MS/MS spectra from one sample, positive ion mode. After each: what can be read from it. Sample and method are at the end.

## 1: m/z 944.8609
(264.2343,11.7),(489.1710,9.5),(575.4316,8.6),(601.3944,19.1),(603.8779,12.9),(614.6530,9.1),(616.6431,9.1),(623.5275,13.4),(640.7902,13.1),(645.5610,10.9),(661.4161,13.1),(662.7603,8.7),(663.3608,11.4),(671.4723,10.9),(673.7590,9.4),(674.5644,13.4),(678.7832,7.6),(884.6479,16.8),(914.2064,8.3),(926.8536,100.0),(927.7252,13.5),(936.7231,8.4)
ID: Ion formula C60H114NO6+; adduct and structure open. RT 27.7 min.

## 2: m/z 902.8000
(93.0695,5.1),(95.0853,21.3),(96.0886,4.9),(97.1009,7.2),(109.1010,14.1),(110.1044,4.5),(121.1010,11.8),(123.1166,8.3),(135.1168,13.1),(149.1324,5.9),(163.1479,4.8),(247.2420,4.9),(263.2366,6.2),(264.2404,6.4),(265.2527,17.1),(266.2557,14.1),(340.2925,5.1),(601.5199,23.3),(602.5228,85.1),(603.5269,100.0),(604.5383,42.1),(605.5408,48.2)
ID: Low-mass fragments fit 149.1324 C11H17+, 135.1168 C10H15+, 123.1166 C9H15+, 121.1010 C9H13+, 109.1010 C8H13+, 97.1009 C7H13+, 95.0853 C7H11+, 93.0695 C7H9+. RT 27.6 min.

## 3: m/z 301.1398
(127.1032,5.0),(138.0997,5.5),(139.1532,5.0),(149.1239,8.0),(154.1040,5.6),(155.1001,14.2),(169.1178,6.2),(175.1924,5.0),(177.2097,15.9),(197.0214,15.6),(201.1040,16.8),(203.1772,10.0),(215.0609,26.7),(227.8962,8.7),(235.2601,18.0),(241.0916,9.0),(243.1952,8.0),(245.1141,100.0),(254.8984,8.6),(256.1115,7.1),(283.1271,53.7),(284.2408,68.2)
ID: Ion formula probably C16H22NaO4+. RT 27.0 min.

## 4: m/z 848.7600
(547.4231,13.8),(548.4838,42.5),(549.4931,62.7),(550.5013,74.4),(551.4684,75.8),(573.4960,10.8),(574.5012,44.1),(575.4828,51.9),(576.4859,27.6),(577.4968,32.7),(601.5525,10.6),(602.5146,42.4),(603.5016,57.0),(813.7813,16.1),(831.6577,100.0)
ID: Ion formula probably C53H100NO6+. The selected precursor is its M+2 isotope peak. RT 27.1 min.

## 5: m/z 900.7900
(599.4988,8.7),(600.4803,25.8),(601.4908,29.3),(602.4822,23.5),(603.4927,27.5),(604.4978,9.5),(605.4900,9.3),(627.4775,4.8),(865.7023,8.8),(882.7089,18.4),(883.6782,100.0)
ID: Ion formula probably C57H104NO6+. The selected precursor is its M+2 isotope peak. RT 27.3 min.

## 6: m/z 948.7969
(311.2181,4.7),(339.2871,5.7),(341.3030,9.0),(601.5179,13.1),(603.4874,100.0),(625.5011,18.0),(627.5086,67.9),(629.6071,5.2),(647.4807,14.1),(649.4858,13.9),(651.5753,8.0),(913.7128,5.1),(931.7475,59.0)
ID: Ion formula C61H106NO6+; adduct and structure open. This scan alone may not settle the call. RT 27.4 min.

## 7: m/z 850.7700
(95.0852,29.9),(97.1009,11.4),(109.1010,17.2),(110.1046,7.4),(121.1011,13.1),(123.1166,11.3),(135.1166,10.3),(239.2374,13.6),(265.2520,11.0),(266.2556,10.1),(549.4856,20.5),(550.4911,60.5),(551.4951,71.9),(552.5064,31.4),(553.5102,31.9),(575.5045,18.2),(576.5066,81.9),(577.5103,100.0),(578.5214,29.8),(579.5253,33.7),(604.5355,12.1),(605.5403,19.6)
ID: Ion formula probably C53H102NO6+. The selected precursor is its M+2 isotope peak. RT 27.6 min.

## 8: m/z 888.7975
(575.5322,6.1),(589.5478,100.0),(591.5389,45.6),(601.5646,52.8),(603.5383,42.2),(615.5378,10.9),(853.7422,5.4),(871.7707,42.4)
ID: Ion formula probably C56H106NO6+. RT 27.8 min.

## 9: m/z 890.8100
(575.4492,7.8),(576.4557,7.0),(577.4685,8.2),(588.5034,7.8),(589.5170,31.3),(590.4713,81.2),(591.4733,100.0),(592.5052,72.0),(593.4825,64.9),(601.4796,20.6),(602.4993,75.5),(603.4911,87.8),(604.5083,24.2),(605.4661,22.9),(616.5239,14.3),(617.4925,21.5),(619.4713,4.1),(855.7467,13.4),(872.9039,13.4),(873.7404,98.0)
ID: Ion formula probably C56H106NO6+. The selected precursor is its M+2 isotope peak. RT 27.9 min.

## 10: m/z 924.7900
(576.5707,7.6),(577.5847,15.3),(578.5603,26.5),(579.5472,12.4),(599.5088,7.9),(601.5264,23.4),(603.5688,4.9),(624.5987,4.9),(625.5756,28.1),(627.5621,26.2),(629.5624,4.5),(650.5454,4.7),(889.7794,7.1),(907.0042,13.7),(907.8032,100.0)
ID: Ion formula probably C59H104NO6+. The selected precursor is its M+2 isotope peak. RT 27.3 min.

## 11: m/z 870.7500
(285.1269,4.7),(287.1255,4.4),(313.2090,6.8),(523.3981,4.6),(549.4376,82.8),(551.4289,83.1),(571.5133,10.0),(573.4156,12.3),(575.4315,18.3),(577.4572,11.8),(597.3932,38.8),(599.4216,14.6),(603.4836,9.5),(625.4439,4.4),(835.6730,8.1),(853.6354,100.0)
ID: Ion formula probably C55H100NO6+. RT 27.1 min.
Peak assignments: 575.4315: C35H59O6+; 573.4156: C35H57O6+; 551.4289: C33H59O6+; 549.4376: C33H59NO5+•; 523.3981: C31H55O6+; 285.1269: C21H17O+

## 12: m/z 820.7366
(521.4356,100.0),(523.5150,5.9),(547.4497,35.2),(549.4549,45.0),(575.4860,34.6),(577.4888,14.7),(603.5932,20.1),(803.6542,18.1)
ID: Ion formula probably C51H98NO6+. Much of the strong signal is not assigned to this ion. RT 27.1 min.

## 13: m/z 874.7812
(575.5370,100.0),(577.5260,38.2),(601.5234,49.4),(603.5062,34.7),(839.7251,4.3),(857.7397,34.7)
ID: Ion formula probably C55H104NO6+. This scan alone may not settle the call. RT 27.6 min.

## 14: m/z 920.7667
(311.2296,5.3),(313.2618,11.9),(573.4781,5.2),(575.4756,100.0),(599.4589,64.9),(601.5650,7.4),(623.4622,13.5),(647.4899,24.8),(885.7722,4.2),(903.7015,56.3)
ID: Ion formula probably C59H102NO6+. Much of the strong signal is not assigned to this ion. RT 26.9 min.

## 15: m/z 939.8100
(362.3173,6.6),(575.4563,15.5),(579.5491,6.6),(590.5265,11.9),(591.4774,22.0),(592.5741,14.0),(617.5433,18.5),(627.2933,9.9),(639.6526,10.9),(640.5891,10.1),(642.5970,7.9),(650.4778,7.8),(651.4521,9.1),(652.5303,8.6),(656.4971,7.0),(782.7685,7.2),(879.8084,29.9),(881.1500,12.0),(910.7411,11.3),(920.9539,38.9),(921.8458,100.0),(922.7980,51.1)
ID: Ion formula C59H107N2O6+; adduct and structure open. Another ion of the same compound would help confirm this. RT 27.3 min.

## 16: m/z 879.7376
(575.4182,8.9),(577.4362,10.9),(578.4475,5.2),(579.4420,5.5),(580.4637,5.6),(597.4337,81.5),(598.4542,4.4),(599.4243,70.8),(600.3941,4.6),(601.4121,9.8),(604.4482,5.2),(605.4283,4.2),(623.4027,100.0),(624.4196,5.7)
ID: Ion formula C55H100NaO6+; adduct and structure open. This scan alone may not settle the call. RT 27.7 min.

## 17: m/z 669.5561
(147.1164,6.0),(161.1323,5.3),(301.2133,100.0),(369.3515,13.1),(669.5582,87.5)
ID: A weak lead: CE 18:3, C45H74O2, [M+Na]+. RT 27.9 min.
Peak assignments: 669.5582: C45H74NaO2+ (precursor); 369.3515: C27H45+; 301.2133: C18H30NaO2+; 161.1323: C12H17+; 147.1164: C11H15+

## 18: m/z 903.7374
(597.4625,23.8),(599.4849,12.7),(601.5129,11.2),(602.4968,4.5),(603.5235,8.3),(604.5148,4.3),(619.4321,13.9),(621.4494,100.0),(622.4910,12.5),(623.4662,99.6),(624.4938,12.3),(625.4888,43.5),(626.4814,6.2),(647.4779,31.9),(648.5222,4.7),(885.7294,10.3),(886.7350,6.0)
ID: C57H100NaO6+; most likely C57H100O6 as [M+Na]+. No structure assigned. Likely class: Glycerolipids. This scan alone may not settle the call. RT 27.3 min.
Peak assignments: 885.7294: C57H98NaO5+ (loss of H2O); 622.4910: C39H67NaO4+•; 621.4494: C38H62NaO5+; 619.4321: C38H60NaO5+

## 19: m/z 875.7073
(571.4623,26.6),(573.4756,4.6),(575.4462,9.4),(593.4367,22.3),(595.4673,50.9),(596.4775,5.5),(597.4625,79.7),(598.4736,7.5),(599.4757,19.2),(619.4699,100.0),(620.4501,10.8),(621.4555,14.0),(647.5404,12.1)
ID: Ion formula C55H96NaO6+; adduct and structure open. This scan alone may not settle the call. RT 27.0 min.

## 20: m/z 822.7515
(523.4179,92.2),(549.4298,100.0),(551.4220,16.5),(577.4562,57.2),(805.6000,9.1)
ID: Ion formula probably C51H100NO6+. This scan alone may not settle the call. Much of the strong signal is not assigned to this ion. RT 27.6 min.

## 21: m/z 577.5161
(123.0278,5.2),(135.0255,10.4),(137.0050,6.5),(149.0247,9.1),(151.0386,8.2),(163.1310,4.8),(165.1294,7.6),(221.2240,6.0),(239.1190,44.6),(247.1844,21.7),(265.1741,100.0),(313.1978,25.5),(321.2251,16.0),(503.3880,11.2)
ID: Ion formula C37H69O4+; adduct and structure open. This scan alone may not settle the call. Much of the strong signal is not assigned to this ion. RT 28.1 min.

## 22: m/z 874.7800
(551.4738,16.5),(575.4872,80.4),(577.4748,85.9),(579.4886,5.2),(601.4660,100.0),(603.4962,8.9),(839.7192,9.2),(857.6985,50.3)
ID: Ion formula C55H104NO6+; adduct and structure open. This scan alone may not settle the call. Much of the strong signal is not assigned to this ion. RT 28.0 min.

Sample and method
Organism: Homo sapiens
Acquired on: LTQ Velos ETD
Method: LC-MS/MS lipidomics, positive mode
Material: blood plasma
Clinical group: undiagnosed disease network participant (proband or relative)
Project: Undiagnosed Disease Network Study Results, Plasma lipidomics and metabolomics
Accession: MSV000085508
